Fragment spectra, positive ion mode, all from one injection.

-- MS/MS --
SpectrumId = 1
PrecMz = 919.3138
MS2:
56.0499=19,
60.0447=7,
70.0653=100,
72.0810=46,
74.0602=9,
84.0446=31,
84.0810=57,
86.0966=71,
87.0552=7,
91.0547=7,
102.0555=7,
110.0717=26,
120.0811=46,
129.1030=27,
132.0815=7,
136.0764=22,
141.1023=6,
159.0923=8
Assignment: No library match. No confident formula. Low-mass fragments fit 132.0815 C9H10N+, 129.1030 C6H13N2O+, 120.0811 C8H10N+, 102.0555 C4H8NO2+, 91.0547 C7H7+, 87.0552 C3H7N2O+, 86.0966 C5H12N+, 84.0810 C5H10N+, 84.0446 C4H6NO+, 74.0602 C3H8NO+, 72.0810 C4H10N+, 70.0653 C4H8N+, 60.0447 C2H6NO+, 56.0499 C3H6N+. Commonly read as 120.0811 (phenylalanine immonium), 86.0966 (leucine or isoleucine immonium), 84.0810 (lysine or pipecolate immonium), though other structures fit. tR 298 s.

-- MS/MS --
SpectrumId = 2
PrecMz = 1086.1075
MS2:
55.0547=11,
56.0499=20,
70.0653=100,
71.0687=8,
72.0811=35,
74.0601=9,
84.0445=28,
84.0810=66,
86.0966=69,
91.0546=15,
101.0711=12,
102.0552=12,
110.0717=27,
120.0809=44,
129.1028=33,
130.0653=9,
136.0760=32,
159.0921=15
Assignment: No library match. No confident formula. Low-mass fragments fit 159.0921 C10H11N2+, 130.0653 C9H8N+, 120.0809 C8H10N+, 102.0552 C4H8NO2+, 101.0711 C4H9N2O+, 91.0546 C7H7+, 86.0966 C5H12N+, 84.0810 C5H10N+, 84.0445 C4H6NO+, 74.0601 C3H8NO+, 72.0811 C4H10N+, 70.0653 C4H8N+, 56.0499 C3H6N+, 55.0547 C4H7+. Commonly read as 159.0921 (tryptophan immonium), 120.0809 (phenylalanine immonium), 91.0546 (benzyl or tropylium), though other structures fit. tR 304 s.

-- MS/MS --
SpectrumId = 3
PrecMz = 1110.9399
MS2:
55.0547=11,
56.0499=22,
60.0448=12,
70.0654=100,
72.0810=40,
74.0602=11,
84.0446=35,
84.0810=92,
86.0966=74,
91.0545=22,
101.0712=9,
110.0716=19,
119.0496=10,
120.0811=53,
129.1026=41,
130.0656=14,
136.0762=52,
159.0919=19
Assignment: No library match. No confident formula. Low-mass fragments fit 159.0919 C10H11N2+, 130.0656 C9H8N+, 120.0811 C8H10N+, 101.0712 C4H9N2O+, 91.0545 C7H7+, 86.0966 C5H12N+, 84.0810 C5H10N+, 84.0446 C4H6NO+, 74.0602 C3H8NO+, 72.0810 C4H10N+, 70.0654 C4H8N+, 60.0448 C2H6NO+, 56.0499 C3H6N+, 55.0547 C4H7+. Commonly read as 159.0919 (tryptophan immonium), 120.0811 (phenylalanine immonium), 91.0545 (benzyl or tropylium), though other structures fit. tR 298 s.

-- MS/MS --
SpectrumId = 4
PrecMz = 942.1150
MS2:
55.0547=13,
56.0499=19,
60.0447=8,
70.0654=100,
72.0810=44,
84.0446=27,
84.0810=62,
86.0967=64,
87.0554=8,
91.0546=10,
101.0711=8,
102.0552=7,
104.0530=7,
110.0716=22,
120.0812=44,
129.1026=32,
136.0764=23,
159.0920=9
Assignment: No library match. No confident formula. Low-mass fragments fit 159.0920 C10H11N2+, 120.0812 C8H10N+, 102.0552 C4H8NO2+, 101.0711 C4H9N2O+, 91.0546 C7H7+, 87.0554 C3H7N2O+, 86.0967 C5H12N+, 84.0810 C5H10N+, 84.0446 C4H6NO+, 72.0810 C4H10N+, 70.0654 C4H8N+, 60.0447 C2H6NO+, 56.0499 C3H6N+, 55.0547 C4H7+. Commonly read as 120.0812 (phenylalanine immonium), 86.0967 (leucine or isoleucine immonium), 84.0810 (lysine or pipecolate immonium), though other structures fit. tR 299 s.

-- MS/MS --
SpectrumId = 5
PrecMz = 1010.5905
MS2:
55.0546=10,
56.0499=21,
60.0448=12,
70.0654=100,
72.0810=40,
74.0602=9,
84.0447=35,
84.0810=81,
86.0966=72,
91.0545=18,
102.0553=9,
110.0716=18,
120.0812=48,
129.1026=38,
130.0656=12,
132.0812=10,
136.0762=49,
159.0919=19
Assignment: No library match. No confident formula. Low-mass fragments fit 159.0919 C10H11N2+, 132.0812 C9H10N+, 130.0656 C9H8N+, 120.0812 C8H10N+, 102.0553 C4H8NO2+, 91.0545 C7H7+, 86.0966 C5H12N+, 84.0810 C5H10N+, 84.0447 C4H6NO+, 74.0602 C3H8NO+, 72.0810 C4H10N+, 70.0654 C4H8N+, 60.0448 C2H6NO+, 56.0499 C3H6N+, 55.0546 C4H7+. Commonly read as 159.0919 (tryptophan immonium), 120.0812 (phenylalanine immonium), 91.0545 (benzyl or tropylium), though other structures fit. tR 302 s.

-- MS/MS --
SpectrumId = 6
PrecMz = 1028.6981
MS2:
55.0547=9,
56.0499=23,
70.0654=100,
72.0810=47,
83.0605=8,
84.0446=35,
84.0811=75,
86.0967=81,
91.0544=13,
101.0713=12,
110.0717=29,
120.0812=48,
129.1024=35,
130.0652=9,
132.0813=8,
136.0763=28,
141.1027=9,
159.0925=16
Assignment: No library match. No confident formula. Low-mass fragments fit 132.0813 C9H10N+, 130.0652 C9H8N+, 120.0812 C8H10N+, 101.0713 C4H9N2O+, 91.0544 C7H7+, 86.0967 C5H12N+, 84.0811 C5H10N+, 84.0446 C4H6NO+, 83.0605 C4H7N2+, 72.0810 C4H10N+, 70.0654 C4H8N+, 56.0499 C3H6N+, 55.0547 C4H7+. Commonly read as 120.0812 (phenylalanine immonium), 86.0967 (leucine or isoleucine immonium), 84.0811 (lysine or pipecolate immonium), though other structures fit. tR 300 s.

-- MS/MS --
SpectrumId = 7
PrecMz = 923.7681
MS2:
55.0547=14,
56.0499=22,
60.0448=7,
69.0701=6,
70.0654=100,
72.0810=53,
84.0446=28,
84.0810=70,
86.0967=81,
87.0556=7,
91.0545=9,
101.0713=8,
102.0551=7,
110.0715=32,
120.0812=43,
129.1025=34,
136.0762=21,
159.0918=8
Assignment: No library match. No confident formula. Low-mass fragments fit 159.0918 C10H11N2+, 120.0812 C8H10N+, 102.0551 C4H8NO2+, 101.0713 C4H9N2O+, 91.0545 C7H7+, 87.0556 C3H7N2O+, 86.0967 C5H12N+, 84.0810 C5H10N+, 84.0446 C4H6NO+, 72.0810 C4H10N+, 70.0654 C4H8N+, 69.0701 C5H9+, 60.0448 C2H6NO+, 56.0499 C3H6N+, 55.0547 C4H7+. Commonly read as 120.0812 (phenylalanine immonium), 86.0967 (leucine or isoleucine immonium), 84.0810 (lysine or pipecolate immonium), though other structures fit. tR 300 s.

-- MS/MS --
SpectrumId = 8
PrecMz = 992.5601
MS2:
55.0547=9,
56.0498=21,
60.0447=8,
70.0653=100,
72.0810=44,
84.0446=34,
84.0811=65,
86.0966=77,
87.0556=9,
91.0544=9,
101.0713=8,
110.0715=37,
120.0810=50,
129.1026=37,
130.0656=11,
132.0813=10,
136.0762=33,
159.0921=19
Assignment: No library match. No confident formula. Low-mass fragments fit 159.0921 C10H11N2+, 132.0813 C9H10N+, 130.0656 C9H8N+, 120.0810 C8H10N+, 101.0713 C4H9N2O+, 91.0544 C7H7+, 87.0556 C3H7N2O+, 86.0966 C5H12N+, 84.0811 C5H10N+, 84.0446 C4H6NO+, 72.0810 C4H10N+, 70.0653 C4H8N+, 60.0447 C2H6NO+, 56.0498 C3H6N+, 55.0547 C4H7+. Commonly read as 159.0921 (tryptophan immonium), 120.0810 (phenylalanine immonium), 86.0966 (leucine or isoleucine immonium), though other structures fit. tR 305 s.

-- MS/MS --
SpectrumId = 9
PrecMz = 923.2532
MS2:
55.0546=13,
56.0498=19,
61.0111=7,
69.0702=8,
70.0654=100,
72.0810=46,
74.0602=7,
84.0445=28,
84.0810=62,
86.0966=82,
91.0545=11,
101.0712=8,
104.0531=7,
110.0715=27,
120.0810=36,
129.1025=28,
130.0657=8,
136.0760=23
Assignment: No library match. No confident formula. Low-mass fragments fit 130.0657 C9H8N+, 120.0810 C8H10N+, 101.0712 C4H9N2O+, 91.0545 C7H7+, 86.0966 C5H12N+, 84.0810 C5H10N+, 84.0445 C4H6NO+, 74.0602 C3H8NO+, 72.0810 C4H10N+, 70.0654 C4H8N+, 69.0702 C5H9+, 56.0498 C3H6N+, 55.0546 C4H7+. Commonly read as 120.0810 (phenylalanine immonium), 86.0966 (leucine or isoleucine immonium), 84.0810 (lysine or pipecolate immonium), though other structures fit. tR 304 s.

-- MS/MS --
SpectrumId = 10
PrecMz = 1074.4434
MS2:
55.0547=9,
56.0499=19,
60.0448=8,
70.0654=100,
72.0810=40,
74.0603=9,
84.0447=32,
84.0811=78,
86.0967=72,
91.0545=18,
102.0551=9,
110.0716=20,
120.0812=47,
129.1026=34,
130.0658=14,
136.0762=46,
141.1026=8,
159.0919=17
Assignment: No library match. No confident formula. Low-mass fragments fit 159.0919 C10H11N2+, 130.0658 C9H8N+, 120.0812 C8H10N+, 102.0551 C4H8NO2+, 91.0545 C7H7+, 86.0967 C5H12N+, 84.0811 C5H10N+, 84.0447 C4H6NO+, 74.0603 C3H8NO+, 72.0810 C4H10N+, 70.0654 C4H8N+, 60.0448 C2H6NO+, 56.0499 C3H6N+, 55.0547 C4H7+. Commonly read as 159.0919 (tryptophan immonium), 120.0812 (phenylalanine immonium), 91.0545 (benzyl or tropylium), though other structures fit. tR 297 s.

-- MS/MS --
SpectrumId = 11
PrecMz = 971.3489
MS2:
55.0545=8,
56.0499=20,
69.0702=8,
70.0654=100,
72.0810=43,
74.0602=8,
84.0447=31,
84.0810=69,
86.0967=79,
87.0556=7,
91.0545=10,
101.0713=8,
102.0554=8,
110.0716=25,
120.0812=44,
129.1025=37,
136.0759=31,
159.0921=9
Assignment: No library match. No confident formula. Low-mass fragments fit 159.0921 C10H11N2+, 120.0812 C8H10N+, 102.0554 C4H8NO2+, 101.0713 C4H9N2O+, 91.0545 C7H7+, 87.0556 C3H7N2O+, 86.0967 C5H12N+, 84.0810 C5H10N+, 84.0447 C4H6NO+, 74.0602 C3H8NO+, 72.0810 C4H10N+, 70.0654 C4H8N+, 69.0702 C5H9+, 56.0499 C3H6N+, 55.0545 C4H7+. Commonly read as 120.0812 (phenylalanine immonium), 86.0967 (leucine or isoleucine immonium), 84.0810 (lysine or pipecolate immonium), though other structures fit. tR 298 s.

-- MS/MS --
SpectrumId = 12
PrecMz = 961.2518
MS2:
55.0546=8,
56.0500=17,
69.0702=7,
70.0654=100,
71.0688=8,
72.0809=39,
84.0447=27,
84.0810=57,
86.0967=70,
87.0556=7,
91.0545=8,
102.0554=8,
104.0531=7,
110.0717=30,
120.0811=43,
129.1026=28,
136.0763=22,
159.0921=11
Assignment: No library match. No confident formula. Low-mass fragments fit 159.0921 C10H11N2+, 120.0811 C8H10N+, 102.0554 C4H8NO2+, 91.0545 C7H7+, 87.0556 C3H7N2O+, 86.0967 C5H12N+, 84.0810 C5H10N+, 84.0447 C4H6NO+, 72.0809 C4H10N+, 70.0654 C4H8N+, 69.0702 C5H9+, 56.0500 C3H6N+, 55.0546 C4H7+. Commonly read as 120.0811 (phenylalanine immonium), 86.0967 (leucine or isoleucine immonium), 84.0810 (lysine or pipecolate immonium), though other structures fit. tR 301 s.

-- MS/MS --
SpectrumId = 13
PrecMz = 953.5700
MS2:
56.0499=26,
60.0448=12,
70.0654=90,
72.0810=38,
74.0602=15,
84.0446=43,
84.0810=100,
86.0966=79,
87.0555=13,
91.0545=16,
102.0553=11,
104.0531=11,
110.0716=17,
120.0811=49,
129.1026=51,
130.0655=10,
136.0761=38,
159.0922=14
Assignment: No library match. No confident formula. Low-mass fragments fit 159.0922 C10H11N2+, 130.0655 C9H8N+, 120.0811 C8H10N+, 102.0553 C4H8NO2+, 91.0545 C7H7+, 87.0555 C3H7N2O+, 86.0966 C5H12N+, 84.0810 C5H10N+, 84.0446 C4H6NO+, 74.0602 C3H8NO+, 72.0810 C4H10N+, 70.0654 C4H8N+, 60.0448 C2H6NO+, 56.0499 C3H6N+. Commonly read as 120.0811 (phenylalanine immonium), 91.0545 (benzyl or tropylium), 86.0966 (leucine or isoleucine immonium), though other structures fit. tR 299 s.

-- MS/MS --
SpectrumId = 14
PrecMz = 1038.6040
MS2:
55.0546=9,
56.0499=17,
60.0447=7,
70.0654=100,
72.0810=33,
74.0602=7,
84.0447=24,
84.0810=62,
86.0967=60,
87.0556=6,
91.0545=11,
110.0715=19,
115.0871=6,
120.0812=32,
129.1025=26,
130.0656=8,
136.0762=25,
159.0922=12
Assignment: C54H88NO18+; most likely C27H42O9 as [2M+NH4]+. No structure assigned. Likely class: Steroids and steroid derivatives. Another ion of the same compound would help confirm this. tR 298 s.
Peaks: 55.0546 = C4H7+ | 56.0499 = C3H6N+ | 60.0447 = C2H6NO+ | 70.0654 = C4H8N+ | 72.0810 = C4H10N+ | 74.0602 = C3H8NO+ | 84.0447 = C4H6NO+ | 84.0810 = C5H10N+ | 86.0967 = C5H12N+ | 91.0545 = C7H7+ | 120.0812 = C8H10N+ | 130.0656 = C9H8N+ | 136.0762 = C8H10NO+

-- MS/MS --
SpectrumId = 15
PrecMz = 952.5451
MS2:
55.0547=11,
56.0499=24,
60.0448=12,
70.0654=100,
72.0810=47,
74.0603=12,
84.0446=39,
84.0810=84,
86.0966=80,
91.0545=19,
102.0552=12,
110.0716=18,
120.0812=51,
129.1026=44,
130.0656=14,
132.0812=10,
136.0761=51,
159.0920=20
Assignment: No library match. No confident formula. Low-mass fragments fit 159.0920 C10H11N2+, 132.0812 C9H10N+, 130.0656 C9H8N+, 120.0812 C8H10N+, 102.0552 C4H8NO2+, 91.0545 C7H7+, 86.0966 C5H12N+, 84.0810 C5H10N+, 84.0446 C4H6NO+, 74.0603 C3H8NO+, 72.0810 C4H10N+, 70.0654 C4H8N+, 60.0448 C2H6NO+, 56.0499 C3H6N+, 55.0547 C4H7+. Commonly read as 159.0920 (tryptophan immonium), 120.0812 (phenylalanine immonium), 91.0545 (benzyl or tropylium), though other structures fit. tR 298 s.

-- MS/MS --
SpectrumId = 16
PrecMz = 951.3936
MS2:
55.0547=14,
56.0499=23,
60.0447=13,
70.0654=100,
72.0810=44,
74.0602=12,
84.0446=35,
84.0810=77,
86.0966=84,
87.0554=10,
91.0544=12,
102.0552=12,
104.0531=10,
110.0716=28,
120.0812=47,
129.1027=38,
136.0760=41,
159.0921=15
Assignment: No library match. No confident formula. Low-mass fragments fit 159.0921 C10H11N2+, 120.0812 C8H10N+, 102.0552 C4H8NO2+, 91.0544 C7H7+, 87.0554 C3H7N2O+, 86.0966 C5H12N+, 84.0810 C5H10N+, 84.0446 C4H6NO+, 74.0602 C3H8NO+, 72.0810 C4H10N+, 70.0654 C4H8N+, 60.0447 C2H6NO+, 56.0499 C3H6N+, 55.0547 C4H7+. Commonly read as 159.0921 (tryptophan immonium), 120.0812 (phenylalanine immonium), 86.0966 (leucine or isoleucine immonium), though other structures fit. tR 303 s.

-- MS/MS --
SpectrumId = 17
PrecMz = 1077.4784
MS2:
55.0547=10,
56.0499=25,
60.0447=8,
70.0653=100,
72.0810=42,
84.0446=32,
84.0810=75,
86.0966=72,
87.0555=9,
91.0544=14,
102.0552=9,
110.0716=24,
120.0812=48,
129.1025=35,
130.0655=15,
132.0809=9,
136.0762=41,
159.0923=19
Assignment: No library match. No confident formula. Low-mass fragments fit 132.0809 C9H10N+, 130.0655 C9H8N+, 120.0812 C8H10N+, 102.0552 C4H8NO2+, 91.0544 C7H7+, 87.0555 C3H7N2O+, 86.0966 C5H12N+, 84.0810 C5H10N+, 84.0446 C4H6NO+, 72.0810 C4H10N+, 70.0653 C4H8N+, 60.0447 C2H6NO+, 56.0499 C3H6N+, 55.0547 C4H7+. Commonly read as 120.0812 (phenylalanine immonium), 86.0966 (leucine or isoleucine immonium), 84.0810 (lysine or pipecolate immonium), though other structures fit. tR 301 s.

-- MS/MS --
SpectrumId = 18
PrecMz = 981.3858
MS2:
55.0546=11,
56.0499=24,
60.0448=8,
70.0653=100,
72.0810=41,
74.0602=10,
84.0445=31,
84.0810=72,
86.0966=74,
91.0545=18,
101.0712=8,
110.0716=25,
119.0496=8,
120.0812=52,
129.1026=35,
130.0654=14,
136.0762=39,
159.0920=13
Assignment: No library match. No confident formula. Low-mass fragments fit 159.0920 C10H11N2+, 130.0654 C9H8N+, 120.0812 C8H10N+, 101.0712 C4H9N2O+, 91.0545 C7H7+, 86.0966 C5H12N+, 84.0810 C5H10N+, 84.0445 C4H6NO+, 74.0602 C3H8NO+, 72.0810 C4H10N+, 70.0653 C4H8N+, 60.0448 C2H6NO+, 56.0499 C3H6N+, 55.0546 C4H7+. Commonly read as 120.0812 (phenylalanine immonium), 91.0545 (benzyl or tropylium), 86.0966 (leucine or isoleucine immonium), though other structures fit. tR 304 s.

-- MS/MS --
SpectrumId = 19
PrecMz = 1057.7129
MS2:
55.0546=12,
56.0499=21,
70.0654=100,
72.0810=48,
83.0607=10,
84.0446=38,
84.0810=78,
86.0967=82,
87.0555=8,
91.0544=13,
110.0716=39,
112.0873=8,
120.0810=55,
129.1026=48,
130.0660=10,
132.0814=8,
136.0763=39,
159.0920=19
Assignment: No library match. No confident formula. Low-mass fragments fit 159.0920 C10H11N2+, 132.0814 C9H10N+, 130.0660 C9H8N+, 120.0810 C8H10N+, 91.0544 C7H7+, 87.0555 C3H7N2O+, 86.0967 C5H12N+, 84.0810 C5H10N+, 84.0446 C4H6NO+, 83.0607 C4H7N2+, 72.0810 C4H10N+, 70.0654 C4H8N+, 56.0499 C3H6N+, 55.0546 C4H7+. Commonly read as 159.0920 (tryptophan immonium), 120.0810 (phenylalanine immonium), 86.0967 (leucine or isoleucine immonium), though other structures fit. tR 303 s.

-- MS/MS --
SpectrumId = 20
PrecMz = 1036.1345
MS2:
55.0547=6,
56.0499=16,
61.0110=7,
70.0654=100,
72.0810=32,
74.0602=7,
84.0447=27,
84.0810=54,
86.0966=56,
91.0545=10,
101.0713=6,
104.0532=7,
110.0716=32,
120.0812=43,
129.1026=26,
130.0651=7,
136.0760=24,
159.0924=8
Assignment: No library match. No confident formula. Low-mass fragments fit 130.0651 C9H8N+, 120.0812 C8H10N+, 101.0713 C4H9N2O+, 91.0545 C7H7+, 86.0966 C5H12N+, 84.0810 C5H10N+, 84.0447 C4H6NO+, 74.0602 C3H8NO+, 72.0810 C4H10N+, 70.0654 C4H8N+, 56.0499 C3H6N+, 55.0547 C4H7+. Commonly read as 120.0812 (phenylalanine immonium), 86.0966 (leucine or isoleucine immonium), 84.0810 (lysine or pipecolate immonium), though other structures fit. tR 304 s.

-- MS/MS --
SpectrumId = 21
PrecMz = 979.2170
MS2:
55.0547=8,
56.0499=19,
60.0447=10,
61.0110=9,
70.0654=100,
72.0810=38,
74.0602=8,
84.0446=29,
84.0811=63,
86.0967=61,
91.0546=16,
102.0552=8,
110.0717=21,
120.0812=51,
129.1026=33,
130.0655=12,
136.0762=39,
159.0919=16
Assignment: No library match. No confident formula. Low-mass fragments fit 159.0919 C10H11N2+, 130.0655 C9H8N+, 120.0812 C8H10N+, 102.0552 C4H8NO2+, 91.0546 C7H7+, 86.0967 C5H12N+, 84.0811 C5H10N+, 84.0446 C4H6NO+, 74.0602 C3H8NO+, 72.0810 C4H10N+, 70.0654 C4H8N+, 60.0447 C2H6NO+, 56.0499 C3H6N+, 55.0547 C4H7+. Commonly read as 159.0919 (tryptophan immonium), 120.0812 (phenylalanine immonium), 91.0546 (benzyl or tropylium), though other structures fit. tR 297 s.

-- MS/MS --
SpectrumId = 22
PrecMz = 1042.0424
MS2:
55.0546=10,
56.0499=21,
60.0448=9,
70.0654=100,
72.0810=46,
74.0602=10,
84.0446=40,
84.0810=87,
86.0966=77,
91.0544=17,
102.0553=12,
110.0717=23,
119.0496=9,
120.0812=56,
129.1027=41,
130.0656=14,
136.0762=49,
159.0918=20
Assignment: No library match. No confident formula. Low-mass fragments fit 159.0918 C10H11N2+, 130.0656 C9H8N+, 120.0812 C8H10N+, 102.0553 C4H8NO2+, 91.0544 C7H7+, 86.0966 C5H12N+, 84.0810 C5H10N+, 84.0446 C4H6NO+, 74.0602 C3H8NO+, 72.0810 C4H10N+, 70.0654 C4H8N+, 60.0448 C2H6NO+, 56.0499 C3H6N+, 55.0546 C4H7+. Commonly read as 159.0918 (tryptophan immonium), 120.0812 (phenylalanine immonium), 91.0544 (benzyl or tropylium), though other structures fit. tR 302 s.

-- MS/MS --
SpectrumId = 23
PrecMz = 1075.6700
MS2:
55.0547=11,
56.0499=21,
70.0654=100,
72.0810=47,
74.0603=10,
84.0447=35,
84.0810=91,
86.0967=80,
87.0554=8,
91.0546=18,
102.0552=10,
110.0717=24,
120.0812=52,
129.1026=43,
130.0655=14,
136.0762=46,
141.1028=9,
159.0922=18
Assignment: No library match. No confident formula. Low-mass fragments fit 159.0922 C10H11N2+, 130.0655 C9H8N+, 120.0812 C8H10N+, 102.0552 C4H8NO2+, 91.0546 C7H7+, 87.0554 C3H7N2O+, 86.0967 C5H12N+, 84.0810 C5H10N+, 84.0447 C4H6NO+, 74.0603 C3H8NO+, 72.0810 C4H10N+, 70.0654 C4H8N+, 56.0499 C3H6N+, 55.0547 C4H7+. Commonly read as 159.0922 (tryptophan immonium), 120.0812 (phenylalanine immonium), 91.0546 (benzyl or tropylium), though other structures fit. tR 300 s.

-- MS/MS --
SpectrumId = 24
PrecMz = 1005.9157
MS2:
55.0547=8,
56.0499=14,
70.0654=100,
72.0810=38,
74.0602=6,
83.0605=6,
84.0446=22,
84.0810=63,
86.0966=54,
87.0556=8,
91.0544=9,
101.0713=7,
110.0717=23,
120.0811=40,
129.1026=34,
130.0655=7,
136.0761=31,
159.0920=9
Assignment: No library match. No confident formula. Low-mass fragments fit 159.0920 C10H11N2+, 130.0655 C9H8N+, 120.0811 C8H10N+, 101.0713 C4H9N2O+, 91.0544 C7H7+, 87.0556 C3H7N2O+, 86.0966 C5H12N+, 84.0810 C5H10N+, 84.0446 C4H6NO+, 83.0605 C4H7N2+, 74.0602 C3H8NO+, 72.0810 C4H10N+, 70.0654 C4H8N+, 56.0499 C3H6N+, 55.0547 C4H7+. Commonly read as 120.0811 (phenylalanine immonium), 86.0966 (leucine or isoleucine immonium), 84.0810 (lysine or pipecolate immonium), though other structures fit. tR 299 s.

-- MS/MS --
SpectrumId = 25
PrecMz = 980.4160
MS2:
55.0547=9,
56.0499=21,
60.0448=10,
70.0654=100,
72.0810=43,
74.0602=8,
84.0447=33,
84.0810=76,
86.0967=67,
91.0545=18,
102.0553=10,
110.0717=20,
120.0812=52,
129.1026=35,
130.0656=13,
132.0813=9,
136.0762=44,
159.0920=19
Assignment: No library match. No confident formula. Low-mass fragments fit 159.0920 C10H11N2+, 132.0813 C9H10N+, 130.0656 C9H8N+, 120.0812 C8H10N+, 102.0553 C4H8NO2+, 91.0545 C7H7+, 86.0967 C5H12N+, 84.0810 C5H10N+, 84.0447 C4H6NO+, 74.0602 C3H8NO+, 72.0810 C4H10N+, 70.0654 C4H8N+, 60.0448 C2H6NO+, 56.0499 C3H6N+, 55.0547 C4H7+. Commonly read as 159.0920 (tryptophan immonium), 120.0812 (phenylalanine immonium), 91.0545 (benzyl or tropylium), though other structures fit. tR 297 s.

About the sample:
Sample origin: Mus musculus
Mass spectrometer: Q Exactive
Study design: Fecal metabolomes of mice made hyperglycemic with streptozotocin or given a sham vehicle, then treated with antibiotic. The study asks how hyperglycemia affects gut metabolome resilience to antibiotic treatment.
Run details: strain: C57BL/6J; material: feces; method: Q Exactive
Study: Hyperglycemic Gut Antibiotic Resilience
Repository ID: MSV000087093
